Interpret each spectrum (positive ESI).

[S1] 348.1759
strong (>30%): 86.0965 [C5H12N+] 171.0767 [C7H11N2O3+] 217.0825 [C8H13N2O5+] 189.0871 [C7H13N2O4+] 70.0655 [C4H8N+] 74.0603 [C3H8NO+] 132.1018 [C6H14NO2+]
medium (5-30%): 72.0810 [C4H10N+] 136.0757 [C8H10NO+] 129.0657 [C5H9N2O2+] 84.0444 [C4H6NO+] 261.0541 84.0810 [C5H10N+] 129.1023 [C6H13N2O+] 201.1234 [C9H17N2O3+] 247.1278 120.0810 [C8H10N+] 102.0553 [C4H8NO2+] 130.0651 [C9H8N+] 101.0710 [C4H9N2O+] 88.0394 [C3H6NO2+] 145.0975 [C6H13N2O2+]
Interpretation: [M+H]+ of C14H25N3O7; a weak lead is Thr-Asp-Ile, CCC(C)C(NC(=O)C(CC(=O)O)NC(=O)C(N)C(C)O)C(=O)O or something close to it. Observed at 56 s.
Candidates for C14H25N3O7 [M+H]+, with the chance of each: Thr-Asp-Ile, CCC(C)C(NC(=O)C(CC(=O)O)NC(=O)C(N)C(C)O)C(=O)O 0.29; Thr-Asp-Leu, CC(C)CC(NC(=O)C(CC(=O)O)NC(=O)C(N)C(C)O)C(=O)O 0.10; not listed 0.61

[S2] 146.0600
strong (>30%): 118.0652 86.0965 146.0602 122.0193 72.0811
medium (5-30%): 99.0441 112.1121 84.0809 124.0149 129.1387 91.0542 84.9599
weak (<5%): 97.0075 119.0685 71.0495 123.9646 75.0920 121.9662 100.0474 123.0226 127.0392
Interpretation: Ion formula C9H8NO+; adduct and structure open. Much of the strong signal is not assigned to this ion. Observed at 55 s.

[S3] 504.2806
strong (>30%): 70.0655 [C4H8N+] 213.1238 [C10H17N2O3+] 310.1747 86.0965 [C5H12N+] 126.0549 [C6H8NO2+] 98.0602 [C5H8NO+]
medium (5-30%): 195.1131 [C10H15N2O2+] 407.2290 [C20H31N4O5+ loss of C5H7NO] 504.2815 [C25H38N5O6+ (precursor)] 129.1026 [C6H13N2O+] 72.0810 [C4H10N+] 116.0708 [C5H10NO2+] 84.0810 [C5H10N+] 167.1175 [C9H15N2O+] 317.1030 [C17H17O6+] 399.2638 [C24H35N2O3+] 288.9424 71.0688
weak (<5%): 51.0686
Interpretation: [M+H]+ of C25H37N5O6; probably O=C(O)C1CCCN1C(=O)C1CCCN1C(=O)C1CCCN1C(=O)C1CCCN1C(=O)C1CCCN1 or a near isomer. Observed at 54 s.
Candidates for C25H37N5O6 [M+H]+, with the chance of each: O=C(O)C1CCCN1C(=O)C1CCCN1C(=O)C1CCCN1C(=O)C1CCCN1C(=O)C1CCCN1 0.77; not listed 0.23

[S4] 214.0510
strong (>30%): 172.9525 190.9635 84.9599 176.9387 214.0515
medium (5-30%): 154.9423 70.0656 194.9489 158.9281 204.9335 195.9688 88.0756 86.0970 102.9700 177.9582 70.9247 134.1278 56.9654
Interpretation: Ion formula C7H13NNaO3S+; adduct and structure open. This ion alone may not settle the call. Much of the strong signal is not assigned to this ion. Observed at 58 s.

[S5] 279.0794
strong (>30%): 148.0758 [C9H10NO+] 132.0115 [C4H6NO2S+] 190.0323 [C10H8NOS+ loss of C3H7NO2]
medium (5-30%): 86.0060 [C3H4NS+] 134.0602 [C8H8NO+] 192.0477 [C10H10NOS+ loss of C3H5NO2] 146.0270 [C5H8NO2S+] 70.0655 [C4H8N+] 100.0215 [C4H6NS+] 174.0791 86.0966 242.1391 160.0758 [C10H10NO+] 149.0795 148.0433 [C5H10NO2S+]
weak (<5%): 279.0818 [C13H15N2O3S+ (precursor)] 120.0807 129.1026 74.0604 260.1500 189.9987 204.0440
Interpretation: Tentatively O=C(O)C1CSC(Cc2c[nH]c3ccc(O)cc23)N1 (C13H14N2O3S, [M+H]+). Observed at 60 s.
Candidates for C13H14N2O3S [M+H]+, with the chance of each: O=C(O)C1CSC(Cc2c[nH]c3ccc(O)cc23)N1 0.66; not listed 0.34

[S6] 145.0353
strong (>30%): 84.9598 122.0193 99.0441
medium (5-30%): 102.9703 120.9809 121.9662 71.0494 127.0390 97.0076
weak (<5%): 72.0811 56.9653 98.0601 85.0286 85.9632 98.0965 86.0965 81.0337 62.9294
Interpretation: Small ions: 99.0441 C5H7O2+, 71.0494 C4H7O+. Observed at 65 s.

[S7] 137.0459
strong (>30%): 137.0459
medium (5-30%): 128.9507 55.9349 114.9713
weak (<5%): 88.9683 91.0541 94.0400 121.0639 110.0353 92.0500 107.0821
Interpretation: Ion formula probably C5H5N4O+. A better scan would help confirm this. Observed at 53 s.

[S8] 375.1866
strong (>30%): 70.0655 [C4H8N+] 86.0965 [C5H12N+] 72.0812 [C4H10N+] 129.1022 [C6H13N2O+] 118.0862 [C5H12NO2+] 60.0447 [C2H6NO+] 175.1080 [C7H15N2O3+] 84.0809 [C5H10N+]
medium (5-30%): 240.0975 [C10H14N3O4+] 84.0448 [C4H6NO+] 145.0607 [C5H9N2O3+] 217.0823 [C8H13N2O5+] 102.0546 [C4H8NO2+] 110.0712 [C5H8N3+] 120.0809 [C8H10N+] 183.0766 [C8H11N2O3+] 262.1389 [C10H20N3O5+] 101.0712 [C4H9N2O+] 114.0549 [C5H8NO2+] 212.1023 [C9H14N3O3+] 117.0658 [C4H9N2O2+] 141.1023 [C7H13N2O+]
Interpretation: Ion C15H27N4O7+, likely [M+H]+ of C15H26N4O7; structure open. Observed at 66 s.
Candidates for C15H26N4O7 [M+H]+, with the chance of each: CC(=O)NC(C)C(=O)NC(CO)C(=O)NCC(=O)NC(C(=O)O)C(C)C (in silico) 0.22; not listed 0.78

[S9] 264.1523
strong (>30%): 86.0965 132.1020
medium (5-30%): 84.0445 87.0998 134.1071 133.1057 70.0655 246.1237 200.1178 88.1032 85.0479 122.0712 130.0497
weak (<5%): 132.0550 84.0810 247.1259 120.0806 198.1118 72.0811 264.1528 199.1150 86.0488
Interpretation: Small ions: 122.0712 C6H8N3+, 86.0965 C5H12N+, 70.0655 C4H8N+. Possible markers: 86.0965 (leucine or isoleucine immonium). Observed at 61 s.

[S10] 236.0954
strong (>30%): 150.0586 [C5H12NO2S+ loss of C4H6O2] 213.9230 86.0966 [C5H12N+] 70.0654 [C4H8N+] 104.0529 [C4H10NS+] 133.0317 [C5H9O2S+] 86.0602 [C4H8NO+] 142.0862 [C7H12NO2+ loss of C2H6O2S] 84.0809 [C5H10N+] 129.1021 188.0921 [C8H14NO4+ loss of CH4S] 55.9350
medium (5-30%): 88.0394 [C3H6NO2+] 172.9529 201.9230 56.0500 [C3H6N+] 213.9412 102.0552 [C4H8NO2+] 183.9126 87.0442 [C4H7O2+] 179.1286 144.0659 [C6H10NO3+ loss of C3H8OS]
Interpretation: Ion C9H18NO4S+, likely [M+H]+ of C9H17NO4S; structure open. Class: Carboxylic acids and derivatives. Observed at 63 s.
Candidates for C9H17NO4S [M+H]+, with the chance of each: 2-(3-methoxypropanoylamino)-4-methylsulfanylbutanoic acid, COCCC(=O)NC(CCSC)C(=O)O 0.17; 2-(3-hydroxybutanoylamino)-4-methylsulfanylbutanoic acid, CSCCC(NC(=O)CC(C)O)C(=O)O (in silico) 0.09; CSCCC(NC(=O)C(C)CO)C(=O)O (in silico) 0.06; not listed 0.68

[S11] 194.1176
strong (>30%): 194.1177 [C11H16NO2+ (precursor)] 135.0441 [C8H7O2+ loss of C3H9N]
medium (5-30%): 58.0656 [C3H8N+] 188.9246
weak (<5%): 170.9729 107.0490 [C7H7O+ loss of C4H9NO] 89.0597 136.0474 144.0658 106.0488 170.9141
Interpretation: Tentatively (4-carboxyphenyl)methyl-trimethylazanium, C[N+](C)(C)Cc1ccc(C(=O)O)cc1 (C11H16NO2, [M]+). Observed at 57 s.
Candidates for C11H16NO2 [M]+, with the chance of each: (4-carboxyphenyl)methyl-trimethylazanium, C[N+](C)(C)Cc1ccc(C(=O)O)cc1 0.56; (3-carboxyphenyl)methyl-trimethylazanium, C[N+](C)(C)Cc1cccc(C(=O)O)c1 0.06; not listed 0.38

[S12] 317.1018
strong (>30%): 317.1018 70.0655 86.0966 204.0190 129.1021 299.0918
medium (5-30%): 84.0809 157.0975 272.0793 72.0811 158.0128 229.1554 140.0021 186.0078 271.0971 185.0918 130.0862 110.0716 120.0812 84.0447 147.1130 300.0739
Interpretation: Neutral losses: H2O to 299.0918, CH2O2 to 271.0971. Small ions: 157.0975 C7H13N2O2+, 147.1130 C6H15N2O2+, 130.0862 C6H12NO2+, 120.0812 C8H10N+, 110.0716 C5H8N3+, 86.0966 C5H12N+, 84.0809 C5H10N+, 84.0447 C4H6NO+, 72.0811 C4H10N+, 70.0655 C4H8N+. Possible markers: 86.0966 (leucine or isoleucine immonium), 84.0809 (lysine or pipecolate immonium), 70.0655 (proline immonium). Observed at 62 s.

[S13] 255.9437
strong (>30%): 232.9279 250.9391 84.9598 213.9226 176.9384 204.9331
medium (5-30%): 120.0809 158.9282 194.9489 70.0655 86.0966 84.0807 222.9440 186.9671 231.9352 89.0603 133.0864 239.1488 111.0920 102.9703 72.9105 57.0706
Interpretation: Likely inorganic or metal-containing ion. Observed at 64 s.

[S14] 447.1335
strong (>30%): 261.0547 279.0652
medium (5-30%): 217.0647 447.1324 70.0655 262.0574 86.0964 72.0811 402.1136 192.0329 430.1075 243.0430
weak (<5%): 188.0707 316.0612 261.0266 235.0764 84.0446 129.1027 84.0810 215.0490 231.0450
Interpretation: Tentative formulas, best first: C20H23N4O6S+ (score 0.86, explains 100%). Top candidate: [M+H]+ of C20H22N4O6S. Under C20H23N4O6S+: main product ions: 430.1075 C20H20N3O6S+, 402.1136 C19H20N3O5S+, 192.0329 C6H10NO4S+, 188.0707 C11H10NO2+, 86.0964 C5H12N+, 72.0811 C4H10N+, 70.0655 C4H8N+. Observed at 52 s.

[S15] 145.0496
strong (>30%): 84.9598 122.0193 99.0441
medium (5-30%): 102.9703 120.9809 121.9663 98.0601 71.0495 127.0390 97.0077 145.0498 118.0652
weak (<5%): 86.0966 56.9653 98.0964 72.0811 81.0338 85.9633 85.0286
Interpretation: Ion formula probably C6H9O4+. Much of the strong signal is not assigned to this ion. Observed at 60 s.
